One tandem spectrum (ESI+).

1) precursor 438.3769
71.086[100] C5H11+
57.071[48] C4H9+
89.060[17]
239.149[6] C10H23O6+
Which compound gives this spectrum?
Tentative composition C23H52NO6+. (p = 0.51). RT 28.1 min.
Chance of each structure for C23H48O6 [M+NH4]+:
  CC(C)CC(C)CCCC(C)CCOCCOCCOCCOCCOCCO (8%)
  2-[2-[2-[2-(2-tridecoxyethoxy)ethoxy]ethoxy]ethoxy]ethanol, CCCCCCCCCCCCCOCCOCCOCCOCCOCCO (5%)
  not listed (87%)

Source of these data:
Organism or sample type: Streptomyces sp.
Mass spectrometer: 6530A Q-TOF LC/MS
Sample metadata: latitude and longitude as deposited: 26.59 N, 102.03 W
Study: Mexican Actinobacterial Isolates
